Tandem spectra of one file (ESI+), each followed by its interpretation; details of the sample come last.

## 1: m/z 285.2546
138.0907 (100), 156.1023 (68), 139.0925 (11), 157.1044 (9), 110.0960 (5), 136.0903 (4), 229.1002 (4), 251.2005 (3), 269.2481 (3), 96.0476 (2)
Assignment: C16H33N2O2+; most likely C16H29NO2 as [M+NH4]+. No structure assigned. A better scan would help confirm this. Confidence 0.86. Elutes at 382 s.
Assigned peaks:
  110.0960: C7H12N+
  138.0907: C8H12NO+
  156.1023: C8H14NO2+
Possible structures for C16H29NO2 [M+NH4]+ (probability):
  CCCCCCCCOC(=O)CCCCCCC#N (in silico) (0.14)
  CCCCC(CC)COC(=O)CCCCCCC#N (in silico) (0.04)
  other (0.82)

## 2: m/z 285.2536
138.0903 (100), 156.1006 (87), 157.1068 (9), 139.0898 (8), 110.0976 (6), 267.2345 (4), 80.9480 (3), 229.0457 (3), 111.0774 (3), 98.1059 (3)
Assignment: C16H33N2O2+; most likely C16H29NO2 as [M+NH4]+. No structure assigned. A better scan would help confirm this. Confidence 0.85. Elutes at 384 s.
Assigned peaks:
  138.0903: C8H12NO+
  156.1006: C8H14NO2+
Possible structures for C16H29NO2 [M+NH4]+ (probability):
  CCCCCCCCOC(=O)CCCCCCC#N (in silico) (0.12)
  CCCCC(CC)COC(=O)CCCCCCC#N (in silico) (0.04)
  other (0.84)

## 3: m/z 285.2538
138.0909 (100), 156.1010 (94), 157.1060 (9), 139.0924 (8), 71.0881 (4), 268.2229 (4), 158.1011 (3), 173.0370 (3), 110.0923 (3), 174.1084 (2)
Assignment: C16H33N2O2+; most likely C16H29NO2 as [M+NH4]+. No structure assigned. A better scan would help confirm this. Confidence 0.80. Elutes at 387 s.
Assigned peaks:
  138.0909: C8H12NO+
  156.1010: C8H14NO2+

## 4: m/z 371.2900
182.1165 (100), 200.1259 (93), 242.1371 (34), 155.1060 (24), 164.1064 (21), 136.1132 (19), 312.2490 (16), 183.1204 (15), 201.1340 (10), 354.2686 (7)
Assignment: C20H39N2O4+; most likely C20H35NO4 as [M+NH4]+. No structure assigned. A better scan would help confirm this. Confidence 0.86. Elutes at 395 s.
Assigned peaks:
  155.1060: C9H15O2+
  164.1064: C10H14NO+
  182.1165: C10H16NO2+
  242.1371: C12H20NO4+

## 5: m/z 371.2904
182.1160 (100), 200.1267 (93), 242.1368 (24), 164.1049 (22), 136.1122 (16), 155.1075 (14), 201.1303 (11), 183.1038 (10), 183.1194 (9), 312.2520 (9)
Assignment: C20H39N2O4+; most likely C20H35NO4 as [M+NH4]+. No structure assigned. Confidence 0.96. Elutes at 398 s.
Assigned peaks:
  136.1122: C9H14N+
  155.1075: C9H15O2+
  183.1038: C13H13N+•
  200.1267: C10H18NO3+
  242.1368: C12H20NO4+
  312.2520: C18H34NO3+

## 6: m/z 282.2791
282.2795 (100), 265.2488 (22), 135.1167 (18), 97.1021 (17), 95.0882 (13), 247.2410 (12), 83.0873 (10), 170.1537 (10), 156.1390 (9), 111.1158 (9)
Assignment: Ion formula C18H36NO+; adduct and structure open. A better scan would help confirm this. Elutes at 495 s.

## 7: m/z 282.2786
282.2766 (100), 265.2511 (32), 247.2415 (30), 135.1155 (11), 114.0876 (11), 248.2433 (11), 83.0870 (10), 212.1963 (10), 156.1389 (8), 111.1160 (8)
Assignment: Likely the lipid FA 18:1 amide (C18H35NO, [M+H]+). Elutes at 497 s.

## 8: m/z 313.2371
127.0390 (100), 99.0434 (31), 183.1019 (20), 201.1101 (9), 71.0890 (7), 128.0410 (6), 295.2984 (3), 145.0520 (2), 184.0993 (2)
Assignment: C18H33O4+; most likely C18H32O4 as [M+H]+. No structure assigned. A better scan would help confirm this. Confidence 0.89. Elutes at 562 s.
Assigned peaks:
  99.0434: C5H7O2+
  127.0390: C6H7O3+
  183.1019: C10H15O3+

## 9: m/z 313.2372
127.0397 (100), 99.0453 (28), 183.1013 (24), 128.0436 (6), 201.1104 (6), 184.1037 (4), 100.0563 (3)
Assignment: C18H33O4+; most likely C18H32O4 as [M+H]+. No structure assigned. A better scan would help confirm this. Confidence 0.89. Elutes at 563 s.
Assigned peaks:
  127.0397: C6H7O3+
  183.1013: C10H15O3+

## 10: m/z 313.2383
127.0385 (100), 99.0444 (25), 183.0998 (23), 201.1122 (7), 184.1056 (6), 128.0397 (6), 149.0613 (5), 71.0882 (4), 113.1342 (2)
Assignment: C18H33O4+; most likely C18H32O4 as [M+H]+. No structure assigned. A better scan would help confirm this. Confidence 0.89. Elutes at 564 s.
Assigned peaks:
  99.0444: C5H7O2+
  127.0385: C6H7O3+
  201.1122: C10H17O4+

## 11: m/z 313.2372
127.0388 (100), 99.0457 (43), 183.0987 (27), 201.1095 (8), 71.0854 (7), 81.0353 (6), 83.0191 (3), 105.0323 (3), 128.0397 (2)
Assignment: C18H33O4+; most likely C18H32O4 as [M+H]+. No structure assigned. A better scan would help confirm this. Confidence 0.89. Elutes at 572 s.
Assigned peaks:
  71.0854: C5H11+
  127.0388: C6H7O3+

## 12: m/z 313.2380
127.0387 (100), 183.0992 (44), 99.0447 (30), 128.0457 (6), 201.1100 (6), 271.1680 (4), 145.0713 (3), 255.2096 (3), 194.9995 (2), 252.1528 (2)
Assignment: C18H33O4+; most likely C18H32O4 as [M+H]+. No structure assigned. A better scan would help confirm this. Confidence 0.89. Elutes at 573 s.
Assigned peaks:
  99.0447: C5H7O2+
  127.0387: C6H7O3+

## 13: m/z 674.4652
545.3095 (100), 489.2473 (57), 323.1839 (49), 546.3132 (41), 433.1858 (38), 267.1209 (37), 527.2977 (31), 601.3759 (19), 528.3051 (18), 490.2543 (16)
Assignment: Tentatively CC(C)(C)c1cc(CCC(=O)OCC(CO)(CO)COC(=O)CCc2cc(C(C)(C)C)c(O)c(C(C)(C)C)c2)cc(C(C)(C)C)c1O or a related isomer (C39H60O8, [M+NH4]+). Confidence 0.52. Elutes at 583 s.
Assigned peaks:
  267.1209: C14H19O5+
  323.1839: C18H27O5+
  433.1858: C23H29O8+
  489.2473: C27H37O8+
  490.2543: C27H38O8+•
  528.3051: C31H44O7+•
  545.3095: C31H45O8+
  601.3759: C35H53O8+
Possible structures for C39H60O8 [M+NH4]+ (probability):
  CC(C)(C)c1cc(CCC(=O)OCC(CO)(CO)COC(=O)CCc2cc(C(C)(C)C)c(O)c(C(C)(C)C)c2)cc(C(C)(C)C)c1O (0.43)
  other (0.57)

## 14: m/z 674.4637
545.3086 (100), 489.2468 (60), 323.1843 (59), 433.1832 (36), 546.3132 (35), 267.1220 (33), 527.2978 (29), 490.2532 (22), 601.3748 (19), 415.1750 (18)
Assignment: Tentatively CC(C)(C)c1cc(CCC(=O)OCC(CO)(CO)COC(=O)CCc2cc(C(C)(C)C)c(O)c(C(C)(C)C)c2)cc(C(C)(C)C)c1O or a related isomer (C39H60O8, [M+NH4]+). Likely class: Benzene and substituted derivatives. Confidence 0.52. Elutes at 583 s.
Assigned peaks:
  267.1220: C14H19O5+
  323.1843: C18H27O5+
  433.1832: C23H29O8+
  489.2468: C27H37O8+
  490.2532: C27H38O8+•
  545.3086: C31H45O8+
  601.3748: C35H53O8+
Possible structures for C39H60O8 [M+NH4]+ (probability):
  CC(C)(C)c1cc(CCC(=O)OCC(CO)(CO)COC(=O)CCc2cc(C(C)(C)C)c(O)c(C(C)(C)C)c2)cc(C(C)(C)C)c1O (0.43)
  other (0.57)

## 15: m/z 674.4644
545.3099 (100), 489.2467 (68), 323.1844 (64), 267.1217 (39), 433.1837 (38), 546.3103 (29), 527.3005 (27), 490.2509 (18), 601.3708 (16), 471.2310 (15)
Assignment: Tentatively CC(C)(C)c1cc(CCC(=O)OCC(CO)(CO)COC(=O)CCc2cc(C(C)(C)C)c(O)c(C(C)(C)C)c2)cc(C(C)(C)C)c1O or a related isomer (C39H60O8, [M+NH4]+). Confidence 0.52. Elutes at 586 s.
Assigned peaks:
  267.1217: C14H19O5+
  323.1844: C18H27O5+
  433.1837: C23H29O8+
  489.2467: C27H37O8+
  545.3099: C31H45O8+
  601.3708: C35H53O8+
Possible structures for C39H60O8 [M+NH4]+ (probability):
  CC(C)(C)c1cc(CCC(=O)OCC(CO)(CO)COC(=O)CCc2cc(C(C)(C)C)c(O)c(C(C)(C)C)c2)cc(C(C)(C)C)c1O (0.43)
  other (0.57)

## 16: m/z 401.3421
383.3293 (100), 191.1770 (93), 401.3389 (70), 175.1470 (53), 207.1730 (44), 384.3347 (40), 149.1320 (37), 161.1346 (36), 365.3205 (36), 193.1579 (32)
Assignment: C27H45O2+; most likely C27H44O2 as [M+H]+. No structure assigned. Confidence 0.80. Elutes at 587 s.
Assigned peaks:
  175.1470: C13H19+
  193.1579: C13H21O+
  207.1730: C14H23O+
  365.3205: C27H41+
  383.3293: C27H43O+
  401.3389: precursor
Possible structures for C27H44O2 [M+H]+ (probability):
  CC1(C)C(O)CCC2(C)C1CCC1(C)C2CCC2C1(C)CCC1(C)CCC3OC321 (0.10)
  CC12CCC(=O)C1C1CCC3C4(C)CCC(O)C(C)(C)C4CCC3(C)C1(C)CC2 (0.09)
  other (0.81)

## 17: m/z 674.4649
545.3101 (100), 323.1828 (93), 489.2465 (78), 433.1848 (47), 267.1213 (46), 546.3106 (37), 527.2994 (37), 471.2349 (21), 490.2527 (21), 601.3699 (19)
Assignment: Tentatively CC(C)(C)c1cc(CCC(=O)OCC(CO)(CO)COC(=O)CCc2cc(C(C)(C)C)c(O)c(C(C)(C)C)c2)cc(C(C)(C)C)c1O or a related isomer (C39H60O8, [M+NH4]+). Confidence 0.52. Elutes at 587 s.
Assigned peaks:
  267.1213: C14H19O5+
  323.1828: C18H27O5+
  433.1848: C23H29O8+
  489.2465: C27H37O8+
  545.3101: C31H45O8+
  601.3699: C35H53O8+
Possible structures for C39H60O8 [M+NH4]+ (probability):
  CC(C)(C)c1cc(CCC(=O)OCC(CO)(CO)COC(=O)CCc2cc(C(C)(C)C)c(O)c(C(C)(C)C)c2)cc(C(C)(C)C)c1O (0.43)
  other (0.57)

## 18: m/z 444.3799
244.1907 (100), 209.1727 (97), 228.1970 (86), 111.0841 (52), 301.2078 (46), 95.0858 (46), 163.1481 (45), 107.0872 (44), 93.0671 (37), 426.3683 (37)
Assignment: Losses from the precursor: H2O to 426.3683. Fragments with one fitting formula: 95.0858 C7H11+. Elutes at 588 s.

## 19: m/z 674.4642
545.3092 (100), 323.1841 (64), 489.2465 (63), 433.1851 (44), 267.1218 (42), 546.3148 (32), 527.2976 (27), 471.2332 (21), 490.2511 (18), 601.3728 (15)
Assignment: Tentatively CC(C)(C)c1cc(CCC(=O)OCC(CO)(CO)COC(=O)CCc2cc(C(C)(C)C)c(O)c(C(C)(C)C)c2)cc(C(C)(C)C)c1O or a related isomer (C39H60O8, [M+NH4]+). Confidence 0.52. Elutes at 588 s.
Assigned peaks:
  267.1218: C14H19O5+
  323.1841: C18H27O5+
  433.1851: C23H29O8+
  489.2465: C27H37O8+
  545.3092: C31H45O8+
  601.3728: C35H53O8+
Possible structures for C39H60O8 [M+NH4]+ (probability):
  CC(C)(C)c1cc(CCC(=O)OCC(CO)(CO)COC(=O)CCc2cc(C(C)(C)C)c(O)c(C(C)(C)C)c2)cc(C(C)(C)C)c1O (0.43)
  other (0.57)

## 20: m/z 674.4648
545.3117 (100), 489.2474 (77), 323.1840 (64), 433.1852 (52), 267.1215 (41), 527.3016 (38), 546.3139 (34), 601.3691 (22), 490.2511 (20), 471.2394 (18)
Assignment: Tentatively CC(C)(C)c1cc(CCC(=O)OCC(CO)(CO)COC(=O)CCc2cc(C(C)(C)C)c(O)c(C(C)(C)C)c2)cc(C(C)(C)C)c1O or a related isomer (C39H60O8, [M+NH4]+). Likely class: Benzene and substituted derivatives. Confidence 0.52. Elutes at 590 s.
Assigned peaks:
  267.1215: C14H19O5+
  323.1840: C18H27O5+
  433.1852: C23H29O8+
  489.2474: C27H37O8+
  545.3117: C31H45O8+
  601.3691: C35H53O8+
Possible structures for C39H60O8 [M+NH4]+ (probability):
  CC(C)(C)c1cc(CCC(=O)OCC(CO)(CO)COC(=O)CCc2cc(C(C)(C)C)c(O)c(C(C)(C)C)c2)cc(C(C)(C)C)c1O (0.43)
  other (0.57)

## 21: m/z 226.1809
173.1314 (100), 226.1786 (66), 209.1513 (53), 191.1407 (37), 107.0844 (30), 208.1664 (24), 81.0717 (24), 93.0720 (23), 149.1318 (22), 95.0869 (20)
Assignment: Ion formula C13H24NO2+; adduct and structure open. A better scan would help confirm this. Elutes at 591 s.

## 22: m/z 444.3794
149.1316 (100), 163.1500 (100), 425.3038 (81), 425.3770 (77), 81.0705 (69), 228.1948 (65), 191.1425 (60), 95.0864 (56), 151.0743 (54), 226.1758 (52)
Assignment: Fragments with one fitting formula: 95.0864 C7H11+, 81.0705 C6H9+. Elutes at 591 s.

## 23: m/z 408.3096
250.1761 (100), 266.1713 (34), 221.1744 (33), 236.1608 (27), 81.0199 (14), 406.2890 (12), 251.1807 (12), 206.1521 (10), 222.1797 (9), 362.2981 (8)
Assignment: Best ion formula, uncertain: C22H43NNaO4+. Another ion of the same compound would help confirm this. Confidence 0.78. Elutes at 592 s.
Assigned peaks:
  81.0199: C4H3NO+•
  206.1521: C11H21NNaO+
  221.1744: C11H25O4+
  236.1608: C12H23NNaO2+
  250.1761: C13H25NNaO2+
  266.1713: C13H25NNaO3+

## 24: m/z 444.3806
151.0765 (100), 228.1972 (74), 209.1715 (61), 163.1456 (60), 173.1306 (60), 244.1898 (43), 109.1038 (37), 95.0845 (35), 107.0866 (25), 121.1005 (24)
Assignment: Best ion formula, uncertain: C29H50NO2+. A better scan would help confirm this. Elutes at 592 s.

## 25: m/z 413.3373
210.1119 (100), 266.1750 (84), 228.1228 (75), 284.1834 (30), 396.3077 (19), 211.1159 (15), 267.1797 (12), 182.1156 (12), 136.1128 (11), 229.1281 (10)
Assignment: C23H45N2O4+; most likely C23H41NO4 as [M+NH4]+. No structure assigned. Confidence 0.81. Elutes at 593 s.
Assigned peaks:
  136.1128: C9H14N+
  210.1119: C11H16NO3+
  228.1228: C11H18NO4+
  284.1834: C15H26NO4+
  396.3077: C23H42NO4+

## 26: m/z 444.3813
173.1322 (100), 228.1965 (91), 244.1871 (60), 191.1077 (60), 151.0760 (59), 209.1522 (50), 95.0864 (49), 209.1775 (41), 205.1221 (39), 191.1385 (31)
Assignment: Best ion formula, uncertain: C29H50NO2+. A better scan would help confirm this. Confidence 0.60. Elutes at 593 s.
Assigned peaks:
  95.0864: C7H11+
  151.0760: C9H11O2+
  173.1322: C13H17+
  191.1077: C12H15O2+
  205.1221: C13H17O2+
  209.1522: C13H21O2+
  228.1965: C13H26NO2+

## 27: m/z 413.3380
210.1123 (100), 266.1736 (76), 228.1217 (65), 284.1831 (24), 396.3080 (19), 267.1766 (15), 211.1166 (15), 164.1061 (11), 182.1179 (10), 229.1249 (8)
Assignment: C23H45N2O4+; most likely C23H41NO4 as [M+NH4]+. No structure assigned. Confidence 0.81. Elutes at 593 s.
Assigned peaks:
  164.1061: C10H14NO+
  182.1179: C10H16NO2+
  210.1123: C11H16NO3+
  228.1217: C11H18NO4+
  396.3080: C23H42NO4+

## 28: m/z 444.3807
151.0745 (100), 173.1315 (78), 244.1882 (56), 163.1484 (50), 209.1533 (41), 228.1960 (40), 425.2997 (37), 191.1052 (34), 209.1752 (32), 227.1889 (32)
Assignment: Unassigned. Elutes at 594 s.

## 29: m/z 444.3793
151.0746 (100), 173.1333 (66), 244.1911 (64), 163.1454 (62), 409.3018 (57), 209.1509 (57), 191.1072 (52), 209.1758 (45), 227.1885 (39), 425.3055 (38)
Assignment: Fragments with one fitting formula: 173.1333 C13H17+. Ranked ion formulas (unconfirmed): C24H50N3O4+, score 0.13. Elutes at 594 s.

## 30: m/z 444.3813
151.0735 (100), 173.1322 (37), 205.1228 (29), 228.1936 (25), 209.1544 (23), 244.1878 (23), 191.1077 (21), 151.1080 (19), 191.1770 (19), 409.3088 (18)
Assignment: Best ion formula, uncertain: C29H50NO2+. A better scan would help confirm this. Some main peaks are unassigned, so the spectrum may be mixed. Elutes at 595 s.

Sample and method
Source given for the study: eudicotyledons
Instrument: Maxis II q-TOF
Preparation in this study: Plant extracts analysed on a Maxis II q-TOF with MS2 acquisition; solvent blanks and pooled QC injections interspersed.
Material: stem
Dataset: Various plant parts
Tags: Euphorbia, LC-MS
Repository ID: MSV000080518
